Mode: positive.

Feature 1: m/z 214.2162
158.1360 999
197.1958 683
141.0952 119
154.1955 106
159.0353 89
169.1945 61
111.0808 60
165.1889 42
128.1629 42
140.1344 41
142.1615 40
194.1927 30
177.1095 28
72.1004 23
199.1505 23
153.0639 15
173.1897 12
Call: Precursor loses C2H4O2 to 154.1955. Small ions: 169.1945 C12H25+. Eluted at 18.8 min.

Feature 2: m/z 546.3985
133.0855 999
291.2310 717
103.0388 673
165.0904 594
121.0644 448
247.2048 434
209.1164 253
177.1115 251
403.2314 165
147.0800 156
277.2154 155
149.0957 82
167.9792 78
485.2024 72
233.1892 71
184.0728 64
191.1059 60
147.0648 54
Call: [M+NH4]+ of C29H52O8; a weak lead is CCCCCCCCCc1ccc(OCCOCCOCCOCCOCCOCCOCCO)cc1 or something close to it. Eluted at 18.3 min.
Ranked candidates for C29H52O8 [M+NH4]+: CCCCCCCCCc1ccc(OCCOCCOCCOCCOCCOCCOCCO)cc1, p=0.11; CCCCCCC(C)(C)c1ccc(OCCOCCOCCOCCOCCOCCOCCO)cc1, p=0.11; not listed, p=0.78
Peak assignments: 103.0388 C4H7O3+; 121.0644 C8H9O+; 147.0648 C6H11O4+; 147.0800 C10H11O+; 149.0957 C10H13O+; 165.0904 C10H13O2+; 191.1059 C12H15O2+; 209.1164 C12H17O3+; 233.1892 C16H25O+; 247.2048 C17H27O+; 277.2154 C18H29O2+; 291.2310 C19H31O2+; 403.2314 C20H35O8+

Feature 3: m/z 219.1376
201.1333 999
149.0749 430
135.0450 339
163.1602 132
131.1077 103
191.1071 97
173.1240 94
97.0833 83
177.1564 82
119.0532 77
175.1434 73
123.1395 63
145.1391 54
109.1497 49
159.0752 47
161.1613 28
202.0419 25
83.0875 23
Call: Tentative composition C14H19O2+. This scan alone may not settle the call. Some main peaks are unassigned, so the spectrum may be mixed. Eluted at 18.5 min.

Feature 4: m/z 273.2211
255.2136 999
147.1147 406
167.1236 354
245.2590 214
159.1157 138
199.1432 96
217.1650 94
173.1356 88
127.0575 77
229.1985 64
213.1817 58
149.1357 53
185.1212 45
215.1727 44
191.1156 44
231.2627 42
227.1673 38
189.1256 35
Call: Ion C19H29O+, likely [M+H]+ of C19H28O; structure open. Eluted at 19.4 min.

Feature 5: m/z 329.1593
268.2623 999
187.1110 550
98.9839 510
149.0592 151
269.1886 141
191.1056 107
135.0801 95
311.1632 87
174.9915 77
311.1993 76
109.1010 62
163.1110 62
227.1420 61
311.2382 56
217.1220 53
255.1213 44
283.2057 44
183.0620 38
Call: Tentative composition C16H25O7+. The call may need more than this one scan. Eluted at 18.1 min.

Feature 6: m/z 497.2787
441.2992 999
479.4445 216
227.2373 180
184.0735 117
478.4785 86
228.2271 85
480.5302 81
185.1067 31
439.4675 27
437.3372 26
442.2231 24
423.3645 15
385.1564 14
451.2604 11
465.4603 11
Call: Tentative composition C28H43NaO4P+. This ion alone may not settle the call. Eluted at 19.4 min.

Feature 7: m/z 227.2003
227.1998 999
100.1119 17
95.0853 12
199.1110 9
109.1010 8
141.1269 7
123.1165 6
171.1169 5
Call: Tentative composition C14H27O2+. Eluted at 17.9 min.
Peak assignments: 95.0853 C7H11+; 109.1010 C8H13+; 123.1165 C9H15+; 141.1269 C9H17O+ loss of C5H10O; 227.1998 C14H27O2+ precursor

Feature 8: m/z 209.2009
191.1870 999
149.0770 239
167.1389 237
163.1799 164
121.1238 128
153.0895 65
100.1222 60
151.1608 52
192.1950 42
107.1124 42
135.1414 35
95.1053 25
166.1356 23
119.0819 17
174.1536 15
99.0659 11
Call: Composition C13H25N2+; not identified further. This scan alone may not settle the call. Eluted at 18.8 min.

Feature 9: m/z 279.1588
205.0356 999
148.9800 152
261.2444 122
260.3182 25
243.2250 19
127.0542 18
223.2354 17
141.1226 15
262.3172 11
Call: Composition C16H23O4+; not identified further. This scan alone may not settle the call. Some main peaks are unassigned, so the spectrum may be mixed. Eluted at 18.7 min.

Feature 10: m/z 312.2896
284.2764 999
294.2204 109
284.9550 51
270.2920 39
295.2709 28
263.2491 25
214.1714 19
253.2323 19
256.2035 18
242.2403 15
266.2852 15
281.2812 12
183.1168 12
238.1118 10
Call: Tentative composition C19H38NO2+. Some main peaks are unassigned, so the spectrum may be mixed. Eluted at 18.1 min.

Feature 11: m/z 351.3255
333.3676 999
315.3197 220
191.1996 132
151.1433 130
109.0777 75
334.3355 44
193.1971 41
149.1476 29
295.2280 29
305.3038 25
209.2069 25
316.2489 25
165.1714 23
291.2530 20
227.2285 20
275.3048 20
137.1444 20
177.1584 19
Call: Tentative composition C23H43O2+. This scan alone may not settle the call. Some main peaks are unassigned, so the spectrum may be mixed. Eluted at 19.1 min.

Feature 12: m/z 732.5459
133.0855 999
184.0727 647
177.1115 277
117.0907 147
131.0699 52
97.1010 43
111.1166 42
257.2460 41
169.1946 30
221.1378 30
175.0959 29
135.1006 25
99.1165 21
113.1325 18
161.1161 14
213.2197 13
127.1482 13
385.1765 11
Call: Ranked ion formulas (unconfirmed): C40H79NO8P+ (100% of fragment height). Eluted at 18.4 min.

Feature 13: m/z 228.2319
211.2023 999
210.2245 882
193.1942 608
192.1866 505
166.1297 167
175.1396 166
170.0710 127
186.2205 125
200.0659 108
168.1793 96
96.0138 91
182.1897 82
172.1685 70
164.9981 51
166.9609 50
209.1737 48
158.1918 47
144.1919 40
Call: Tentative composition C14H30NO+. Eluted at 19.0 min.

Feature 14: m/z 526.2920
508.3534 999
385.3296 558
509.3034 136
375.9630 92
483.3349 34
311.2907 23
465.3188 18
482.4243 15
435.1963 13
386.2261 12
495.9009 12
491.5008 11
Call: Tentative composition C27H45NO7P+. This scan alone may not settle the call. Some main peaks are unassigned, so the spectrum may be mixed. Eluted at 18.2 min.

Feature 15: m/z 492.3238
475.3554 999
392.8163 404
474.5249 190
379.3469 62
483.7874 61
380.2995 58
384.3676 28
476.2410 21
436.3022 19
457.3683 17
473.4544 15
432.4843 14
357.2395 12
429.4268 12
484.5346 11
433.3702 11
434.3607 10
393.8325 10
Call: Tentative composition C28H47NO4P+. This ion alone may not settle the call. Some main peaks are unassigned, so the spectrum may be mixed. Eluted at 19.2 min.

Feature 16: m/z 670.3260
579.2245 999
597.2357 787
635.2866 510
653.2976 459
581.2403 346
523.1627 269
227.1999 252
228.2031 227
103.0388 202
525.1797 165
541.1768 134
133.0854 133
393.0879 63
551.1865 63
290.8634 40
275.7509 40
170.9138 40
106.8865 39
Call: Precursor loses NH3 to 653.2976, H2O + NH3 to 635.2866. Small ions: 103.0388 C4H7O3+. Eluted at 17.9 min.

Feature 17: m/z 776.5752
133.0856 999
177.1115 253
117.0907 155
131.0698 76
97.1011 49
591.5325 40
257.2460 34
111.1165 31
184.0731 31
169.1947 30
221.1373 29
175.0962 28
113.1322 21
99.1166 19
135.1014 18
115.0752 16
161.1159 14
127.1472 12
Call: [M+NH4]+ of C38H78O14; a weak lead is CCCCCCCCCCCCOCCOCCOCCOCCOCCOCCOCCOCCOCCOCCOCCOCCOCCO or something close to it. Eluted at 18.3 min.
Ranked candidates for C38H78O14 [M+NH4]+: CCCCCCCCCCCCOCCOCCOCCOCCOCCOCCOCCOCCOCCOCCOCCOCCOCCO, p=0.34; not listed, p=0.66
Peak assignments: 97.1011 C7H13+; 117.0907 C6H13O2+; 131.0698 C6H11O3+; 133.0856 C6H13O3+; 177.1115 C8H17O4+

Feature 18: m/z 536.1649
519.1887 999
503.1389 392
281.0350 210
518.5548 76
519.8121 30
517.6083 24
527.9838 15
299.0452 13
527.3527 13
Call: Reads as siloxane background ion. This scan alone may not settle the call. Eluted at 18.2 min.

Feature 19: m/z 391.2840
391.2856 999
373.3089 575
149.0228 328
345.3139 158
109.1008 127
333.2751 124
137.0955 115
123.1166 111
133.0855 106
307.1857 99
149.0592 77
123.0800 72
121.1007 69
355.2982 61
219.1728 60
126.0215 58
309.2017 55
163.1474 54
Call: Ion C24H39O4+, likely [M+H]+ of C24H38O4; structure open. This scan alone may not settle the call. Eluted at 18.7 min.
Ranked candidates for C24H38O4 [M+H]+: CCCCCCCCCCOC(=O)c1ccccc1C(=O)OC(CC)C(C)C, p=0.04; Di-n-2-propylpentylphthalate, CCCC(CCC)COC(=O)c1ccccc1C(=O)OCC(CCC)CCC, p=0.03; 1-O-decyl 2-O-hexan-3-yl benzene-1,2-dicarboxylate, CCCCCCCCCCOC(=O)c1ccccc1C(=O)OC(CC)CCC, p=0.03; not listed, p=0.90
Peak assignments: 109.1008 C8H13+; 121.1007 C9H13+; 123.0800 C8H11O+; 123.1166 C9H15+; 137.0955 C9H13O+; 149.0228 C8H5O3+; 149.0592 C9H9O2+; 163.1474 C12H19+; 219.1728 C15H23O+; 333.2751 C22H37O2+ loss of C2H2O2; 391.2856 C24H39O4+ precursor

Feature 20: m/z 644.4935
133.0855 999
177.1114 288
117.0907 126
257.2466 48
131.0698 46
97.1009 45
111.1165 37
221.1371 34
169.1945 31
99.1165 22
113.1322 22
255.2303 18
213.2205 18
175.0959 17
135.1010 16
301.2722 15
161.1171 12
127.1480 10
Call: [M+NH4]+ of C32H66O11; a weak lead is CCCCCCCCCCCCOCCOCCOCCOCCOCCOCCOCCOCCOCCOCCO or something close to it. Class: Organooxygen compounds. Eluted at 18.9 min.
Ranked candidates for C32H66O11 [M+NH4]+: CCCCCCCCCCCCOCCOCCOCCOCCOCCOCCOCCOCCOCCOCCO, p=0.40; not listed, p=0.60
Peak assignments: 97.1009 C7H13+; 117.0907 C6H13O2+; 131.0698 C6H11O3+; 133.0855 C6H13O3+; 177.1114 C8H17O4+; 257.2466 C16H33O2+

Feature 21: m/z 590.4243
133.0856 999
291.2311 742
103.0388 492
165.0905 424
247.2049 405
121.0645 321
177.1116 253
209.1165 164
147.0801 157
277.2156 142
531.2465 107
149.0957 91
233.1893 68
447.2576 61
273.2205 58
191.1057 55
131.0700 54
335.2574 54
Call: [M+NH4]+ of C31H56O9; a weak lead is CCCCCCCCCc1ccc(OCCOCCOCCOCCOCCOCCOCCOCCO)cc1 or something close to it. Eluted at 18.0 min.
Ranked candidates for C31H56O9 [M+NH4]+: CCCCCCCCCc1ccc(OCCOCCOCCOCCOCCOCCOCCOCCO)cc1, p=0.13; CCCCCCC(C)(C)c1ccc(OCCOCCOCCOCCOCCOCCOCCOCCO)cc1, p=0.11; not listed, p=0.76
Peak assignments: 103.0388 C4H7O3+; 121.0645 C8H9O+; 131.0700 C6H11O3+; 147.0801 C10H11O+; 149.0957 C10H13O+; 165.0905 C10H13O2+; 191.1057 C12H15O2+; 209.1165 C12H17O3+; 233.1893 C16H25O+; 247.2049 C17H27O+; 273.2205 C19H29O+; 277.2156 C18H29O2+; 291.2311 C19H31O2+; 447.2576 C22H39O9+

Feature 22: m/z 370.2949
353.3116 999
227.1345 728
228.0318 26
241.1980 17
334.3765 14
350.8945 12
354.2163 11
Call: Composition C21H40NO4+; not identified further. This scan alone may not settle the call. Some main peaks are unassigned, so the spectrum may be mixed. Eluted at 19.3 min.

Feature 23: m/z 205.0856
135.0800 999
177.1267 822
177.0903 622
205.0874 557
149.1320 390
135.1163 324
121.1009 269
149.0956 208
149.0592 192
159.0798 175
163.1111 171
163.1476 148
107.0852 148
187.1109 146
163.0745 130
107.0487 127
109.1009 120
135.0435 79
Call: Tentative composition C12H13O3+. Eluted at 18.4 min.
Ranked candidates for C12H14O4 [M+H-H2O]+: 4-(4-ethoxyphenyl)-4-oxobutanoic acid, CCOc1ccc(C(=O)CCC(=O)O)cc1, p=0.17; not listed, p=0.83
Peak assignments: 107.0487 C7H7O+ loss of C5H6O2; 107.0852 C8H11+ loss of C4H2O3; 121.1009 C9H13+ loss of C3O3; 135.0435 C8H7O2+ loss of C4H6O; 135.0800 C9H11O+ loss of C3H2O2; 149.0592 C9H9O2+ loss of C3H4O; 149.0956 C10H13O+ loss of C2O2; 159.0798 C11H11O+ loss of CH2O2; 163.0745 C10H11O2+ loss of C2H2O; 177.0903 C11H13O2+ loss of CO; 205.0874 C12H13O3+ precursor

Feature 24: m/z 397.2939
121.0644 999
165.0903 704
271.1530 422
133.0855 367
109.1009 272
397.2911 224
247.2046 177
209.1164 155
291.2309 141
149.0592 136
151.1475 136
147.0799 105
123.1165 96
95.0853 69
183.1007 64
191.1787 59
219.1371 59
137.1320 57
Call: [M+H]+ of C23H40O5; a weak lead is nonoxynol 4, CCCCCCCCCc1ccc(OCCOCCOCCOCCO)cc1 or something close to it. Eluted at 18.9 min.
Peak assignments: 95.0853 C7H11+; 109.1009 C8H13+; 121.0644 C8H9O+; 123.1165 C9H15+; 137.1320 C10H17+; 147.0799 C10H11O+; 149.0592 C9H9O2+; 151.1475 C11H19+; 165.0903 C10H13O2+; 183.1007 C10H15O3+; 191.1787 C14H23+; 209.1164 C12H17O3+; 247.2046 C17H27O+; 271.1530 C14H23O5+; 291.2309 C19H31O2+; 397.2911 C23H41O5+ precursor

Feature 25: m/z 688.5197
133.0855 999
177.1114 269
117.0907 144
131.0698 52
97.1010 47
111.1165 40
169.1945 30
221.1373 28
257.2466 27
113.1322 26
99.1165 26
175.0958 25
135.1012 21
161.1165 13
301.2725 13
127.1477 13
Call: [M+NH4]+ of C34H70O12; a weak lead is CCCCCCCCCCCCOCCOCCOCCOCCOCCOCCOCCOCCOCCOCCOCCO or something close to it. Eluted at 18.7 min.
Ranked candidates for C34H70O12 [M+NH4]+: CCCCCCCCCCCCOCCOCCOCCOCCOCCOCCOCCOCCOCCOCCOCCO, p=0.40; not listed, p=0.60
Peak assignments: 97.1010 C7H13+; 117.0907 C6H13O2+; 131.0698 C6H11O3+; 133.0855 C6H13O3+; 177.1114 C8H17O4+

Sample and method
Organism or sample type: Homo sapiens
MS platform: LTQ Orbitrap Velos
Preparation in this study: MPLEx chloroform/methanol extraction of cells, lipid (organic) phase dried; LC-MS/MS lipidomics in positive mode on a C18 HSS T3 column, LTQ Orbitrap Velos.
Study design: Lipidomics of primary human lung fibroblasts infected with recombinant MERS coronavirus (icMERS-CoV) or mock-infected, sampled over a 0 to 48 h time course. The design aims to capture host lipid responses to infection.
Material: primary lung fibroblasts
Treatment: icMERS-CoV infection
Time: 24 h
Method: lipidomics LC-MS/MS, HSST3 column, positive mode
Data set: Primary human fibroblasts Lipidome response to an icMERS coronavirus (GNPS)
